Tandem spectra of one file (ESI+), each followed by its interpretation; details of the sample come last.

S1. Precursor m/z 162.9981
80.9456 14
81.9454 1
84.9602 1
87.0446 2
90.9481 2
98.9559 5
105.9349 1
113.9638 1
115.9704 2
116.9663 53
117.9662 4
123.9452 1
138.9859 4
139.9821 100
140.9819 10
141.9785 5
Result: Reads as inorganic or metal-containing ion. Elutes at 12 s.

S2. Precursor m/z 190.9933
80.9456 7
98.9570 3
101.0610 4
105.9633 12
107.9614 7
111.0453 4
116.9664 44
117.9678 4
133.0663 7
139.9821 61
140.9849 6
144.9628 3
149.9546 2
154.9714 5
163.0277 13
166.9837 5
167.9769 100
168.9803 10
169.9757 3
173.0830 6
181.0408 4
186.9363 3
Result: Reads as inorganic or metal-containing ion. Elutes at 12 s.

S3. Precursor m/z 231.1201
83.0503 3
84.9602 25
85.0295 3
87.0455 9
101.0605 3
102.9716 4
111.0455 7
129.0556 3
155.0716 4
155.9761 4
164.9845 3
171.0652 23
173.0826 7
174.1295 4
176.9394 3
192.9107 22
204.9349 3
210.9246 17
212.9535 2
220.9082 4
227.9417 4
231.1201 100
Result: Ion formula probably C9H20NaO5+. This scan alone may not settle the call. Elutes at 13 s.

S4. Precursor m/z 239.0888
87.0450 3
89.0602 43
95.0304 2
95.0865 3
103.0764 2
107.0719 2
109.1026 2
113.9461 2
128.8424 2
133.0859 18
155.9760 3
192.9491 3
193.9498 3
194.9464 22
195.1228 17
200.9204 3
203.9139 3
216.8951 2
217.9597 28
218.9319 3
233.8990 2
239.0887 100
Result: Composition C10H16NaO5+; not identified further. This ion alone may not settle the call. Elutes at 13 s.

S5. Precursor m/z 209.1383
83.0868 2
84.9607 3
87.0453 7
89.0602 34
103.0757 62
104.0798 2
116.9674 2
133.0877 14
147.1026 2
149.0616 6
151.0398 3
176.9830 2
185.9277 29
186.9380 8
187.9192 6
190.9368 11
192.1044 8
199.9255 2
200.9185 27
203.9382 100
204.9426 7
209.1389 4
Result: Composition C9H21O5+; not identified further. Some main peaks are unassigned, so the spectrum may be mixed. Elutes at 13 s.

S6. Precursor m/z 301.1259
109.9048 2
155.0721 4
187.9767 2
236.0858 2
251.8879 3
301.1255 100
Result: Ion formula probably C12H22NaO7+. This scan alone may not settle the call. Elutes at 13 s.

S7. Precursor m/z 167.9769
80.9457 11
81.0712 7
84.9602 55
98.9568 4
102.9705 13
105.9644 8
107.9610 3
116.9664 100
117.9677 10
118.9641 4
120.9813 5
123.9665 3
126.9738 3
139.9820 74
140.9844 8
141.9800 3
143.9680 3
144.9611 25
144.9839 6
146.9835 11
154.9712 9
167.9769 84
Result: Reads as inorganic or metal-containing ion. Elutes at 14 s.

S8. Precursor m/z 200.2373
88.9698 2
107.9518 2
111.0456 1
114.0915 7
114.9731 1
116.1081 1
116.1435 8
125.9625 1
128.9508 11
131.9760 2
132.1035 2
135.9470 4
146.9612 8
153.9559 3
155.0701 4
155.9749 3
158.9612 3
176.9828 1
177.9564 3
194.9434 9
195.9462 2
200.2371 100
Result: Ion formula probably C13H30N+. This scan alone may not settle the call. Elutes at 15 s.

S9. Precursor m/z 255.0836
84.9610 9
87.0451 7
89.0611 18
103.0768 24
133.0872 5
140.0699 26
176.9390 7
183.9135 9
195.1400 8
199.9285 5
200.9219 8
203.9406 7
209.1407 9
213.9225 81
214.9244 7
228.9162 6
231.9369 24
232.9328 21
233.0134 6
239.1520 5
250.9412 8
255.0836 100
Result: Ion formula probably C10H16NaO6+. This ion alone may not settle the call. Elutes at 15 s.

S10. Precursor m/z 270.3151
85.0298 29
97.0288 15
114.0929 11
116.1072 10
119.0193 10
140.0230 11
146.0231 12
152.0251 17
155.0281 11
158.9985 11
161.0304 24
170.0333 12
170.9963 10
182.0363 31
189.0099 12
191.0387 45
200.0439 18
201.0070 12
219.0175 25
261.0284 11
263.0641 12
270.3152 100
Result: Ion formula probably C18H40N+. This scan alone may not settle the call. Some main peaks are unassigned, so the spectrum may be mixed. Elutes at 16 s.

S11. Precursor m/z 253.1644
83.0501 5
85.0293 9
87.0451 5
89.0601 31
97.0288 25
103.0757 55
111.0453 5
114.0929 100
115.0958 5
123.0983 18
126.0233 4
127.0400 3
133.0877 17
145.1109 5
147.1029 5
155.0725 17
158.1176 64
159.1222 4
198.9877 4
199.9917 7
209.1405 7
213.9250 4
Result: Ion formula probably C11H25O6+. Some main peaks are unassigned, so the spectrum may be mixed. Elutes at 17 s.

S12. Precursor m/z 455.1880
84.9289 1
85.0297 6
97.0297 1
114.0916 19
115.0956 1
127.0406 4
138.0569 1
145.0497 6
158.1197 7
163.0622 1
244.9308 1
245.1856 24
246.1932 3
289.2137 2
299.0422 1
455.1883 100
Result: Ion formula probably C20H32NaO10+. This ion alone may not settle the call. Elutes at 17 s.

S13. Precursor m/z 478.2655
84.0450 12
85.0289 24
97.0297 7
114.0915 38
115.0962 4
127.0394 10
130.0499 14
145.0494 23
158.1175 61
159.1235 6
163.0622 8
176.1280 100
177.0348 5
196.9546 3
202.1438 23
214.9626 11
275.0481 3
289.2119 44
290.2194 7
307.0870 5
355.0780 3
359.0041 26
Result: Small ions: 130.0499 C5H8NO3+, 97.0297 C5H5O2+, 85.0289 C4H5O2+, 84.0450 C4H6NO+. No formula scored well. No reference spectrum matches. Elutes at 17 s.

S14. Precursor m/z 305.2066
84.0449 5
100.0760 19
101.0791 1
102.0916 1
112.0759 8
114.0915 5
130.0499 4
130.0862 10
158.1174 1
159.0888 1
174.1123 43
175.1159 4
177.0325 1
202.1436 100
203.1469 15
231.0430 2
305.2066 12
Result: Candidate ion formulas, none certain: C14H29N2O5+ (score 0.65, explains 80%). Top candidate: [M+H]+ of C14H28N2O5. Under C14H29N2O5+: main product ions: 202.1436 C10H20NO3+, 174.1123 C8H16NO3+, 130.0862 C6H12NO2+, 114.0915 C6H12NO+, 112.0759 C6H10NO+, 100.0760 C5H10NO+, 84.0449 C4H6NO+. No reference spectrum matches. Elutes at 18 s.

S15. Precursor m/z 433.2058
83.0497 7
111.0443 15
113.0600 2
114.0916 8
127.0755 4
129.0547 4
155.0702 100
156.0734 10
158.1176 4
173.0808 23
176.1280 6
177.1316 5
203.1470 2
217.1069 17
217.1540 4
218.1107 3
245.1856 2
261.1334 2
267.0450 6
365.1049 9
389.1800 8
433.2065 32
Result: Tentatively 1,4,7,14,17,20-hexaoxacyclohexacosane-8,13,21,26-tetrone, O=C1CCCCC(=O)OCCOCCOC(=O)CCCCC(=O)OCCOCCO1 (C20H32O10, [M+H]+). Likely class: Carboxylic acids and derivatives. Elutes at 20 s.
Peak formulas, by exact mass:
m/z 433.2065 C20H33O10+ (precursor)
m/z 389.1800 C18H29O9+ (loss of C2H4O)
m/z 217.1069 C10H17O5+
m/z 173.0808 C8H13O4+
m/z 129.0547 C6H9O3+
m/z 127.0755 C7H11O2+
m/z 111.0443 C6H7O2+
m/z 83.0497 C5H7O+
Candidates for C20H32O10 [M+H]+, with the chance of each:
1,4,7,14,17,20-hexaoxacyclohexacosane-8,13,21,26-tetrone, O=C1CCCCC(=O)OCCOCCOC(=O)CCCCC(=O)OCCOCCO1, p=0.65
not listed, p=0.35

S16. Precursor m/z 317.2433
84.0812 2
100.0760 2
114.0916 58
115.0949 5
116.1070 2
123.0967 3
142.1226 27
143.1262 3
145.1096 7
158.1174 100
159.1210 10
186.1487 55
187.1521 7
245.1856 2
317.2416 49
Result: Candidate ion formulas, none certain: C16H33N2O4+ (score 0.73, explains 77%). Top candidate: [M+H]+ of C16H32N2O4. Under C16H33N2O4+: assigned ions: 186.1487 C10H20NO2+, 158.1174 C8H16NO2+, 142.1226 C8H16NO+, 114.0916 C6H12NO+. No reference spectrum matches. Elutes at 20 s.

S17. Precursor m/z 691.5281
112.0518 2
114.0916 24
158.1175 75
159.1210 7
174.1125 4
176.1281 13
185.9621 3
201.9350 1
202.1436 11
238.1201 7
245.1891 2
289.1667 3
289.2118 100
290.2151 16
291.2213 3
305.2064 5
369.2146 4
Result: Reads as inorganic or metal-containing ion. This scan alone may not settle the call. Elutes at 20 s.

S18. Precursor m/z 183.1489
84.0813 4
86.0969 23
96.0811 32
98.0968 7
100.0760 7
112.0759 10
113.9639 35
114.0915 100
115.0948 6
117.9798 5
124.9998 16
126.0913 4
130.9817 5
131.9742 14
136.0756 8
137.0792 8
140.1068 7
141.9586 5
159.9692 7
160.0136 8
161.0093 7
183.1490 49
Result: C10H19N2O+; most likely C10H18N2O as [M+H]+. No structure assigned. Elutes at 24 s.
Peak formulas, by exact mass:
m/z 183.1490 C10H19N2O+ (precursor)
m/z 140.1068 C8H14NO+ (loss of C2H5N)
m/z 126.0913 C7H12NO+ (loss of C3H7N)
m/z 114.0915 C6H12NO+ (loss of C4H7N)
m/z 112.0759 C6H10NO+ (loss of C4H9N)
m/z 100.0760 C5H10NO+ (loss of C5H9N)
m/z 98.0968 C6H12N+ (loss of C4H7NO)
m/z 96.0811 C6H10N+ (loss of C4H9NO)
m/z 86.0969 C5H12N+ (loss of C5H7NO)
m/z 84.0813 C5H10N+ (loss of C5H9NO)

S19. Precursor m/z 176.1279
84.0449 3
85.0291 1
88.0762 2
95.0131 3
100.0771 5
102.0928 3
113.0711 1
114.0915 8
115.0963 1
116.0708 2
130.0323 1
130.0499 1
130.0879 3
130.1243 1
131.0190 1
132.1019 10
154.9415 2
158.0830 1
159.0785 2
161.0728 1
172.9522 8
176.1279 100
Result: C8H18NO3+; most likely C8H17NO3 as [M+H]+. No structure assigned. Elutes at 24 s.
Peak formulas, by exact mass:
m/z 176.1279 C8H18NO3+ (precursor)
m/z 132.1019 C6H14NO2+ (loss of C2H4O)
m/z 116.0708 C5H10NO2+ (loss of C3H8O)
m/z 114.0915 C6H12NO+ (loss of C2H6O2)
m/z 102.0928 C5H12NO+ (loss of C3H6O2)
m/z 100.0771 C5H10NO+ (loss of C3H8O2)
m/z 88.0762 C4H10NO+ (loss of C4H8O2)
m/z 85.0291 C4H5O2+ (loss of C4H13NO)
m/z 84.0449 C4H6NO+ (loss of C4H12O2)
Candidates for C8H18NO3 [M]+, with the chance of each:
2-[4-(2-hydroxyethyl)morpholin-4-ium-4-yl]ethanol, OCC[N+]1(CCO)CCOCC1, p=0.10
not listed, p=0.90

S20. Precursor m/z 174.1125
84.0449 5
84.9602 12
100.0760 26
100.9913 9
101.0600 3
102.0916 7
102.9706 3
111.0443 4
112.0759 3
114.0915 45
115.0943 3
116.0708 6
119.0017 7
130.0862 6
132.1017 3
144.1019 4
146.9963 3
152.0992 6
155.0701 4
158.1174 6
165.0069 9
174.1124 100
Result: C8H16NO3+; most likely C8H15NO3 as [M+H]+. No structure assigned. Elutes at 25 s.
Peak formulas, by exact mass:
m/z 174.1124 C8H16NO3+ (precursor)
m/z 144.1019 C7H14NO2+ (loss of CH2O)
m/z 132.1017 C6H14NO2+ (loss of C2H2O)
m/z 130.0862 C6H12NO2+ (loss of C2H4O)
m/z 116.0708 C5H10NO2+ (loss of C3H6O)
m/z 114.0915 C6H12NO+ (loss of C2H4O2)
m/z 112.0759 C6H10NO+ (loss of C2H6O2)
m/z 111.0443 C6H7O2+ (loss of C2H9NO)
m/z 102.0916 C5H12NO+ (loss of C3H4O2)
m/z 101.0600 C5H9O2+ (loss of C3H7NO)
m/z 100.0760 C5H10NO+ (loss of C3H6O2)
m/z 84.0449 C4H6NO+ (loss of C4H10O2)

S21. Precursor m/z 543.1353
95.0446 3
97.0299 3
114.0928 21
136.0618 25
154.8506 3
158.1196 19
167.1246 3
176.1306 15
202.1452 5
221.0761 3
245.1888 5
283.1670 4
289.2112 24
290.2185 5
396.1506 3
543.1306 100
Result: Small ions: 114.0928 C6H12NO+, 97.0299 C5H5O2+. No formula scored well. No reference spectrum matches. Elutes at 25 s.

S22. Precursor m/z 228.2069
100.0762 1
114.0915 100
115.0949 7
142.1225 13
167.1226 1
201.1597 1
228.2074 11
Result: Ion formula probably C12H26N3O+. Elutes at 26 s.
Peak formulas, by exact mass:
m/z 228.2074 C12H26N3O+ (precursor)
m/z 142.1225 C8H16NO+ (loss of C4H10N2)
m/z 114.0915 C6H12NO+

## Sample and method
Organism: Homo sapiens
Mass spectrometer: Q Exactive
Preparation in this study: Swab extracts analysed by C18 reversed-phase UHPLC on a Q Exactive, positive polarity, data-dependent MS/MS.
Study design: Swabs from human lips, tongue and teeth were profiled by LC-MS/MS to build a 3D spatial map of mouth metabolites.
Material: mouth swab
Method: C18 RP-UHPLC, Q Exactive, positive mode
Dataset: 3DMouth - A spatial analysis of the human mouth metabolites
Keywords: Human, Swab, Mouth, Teeth
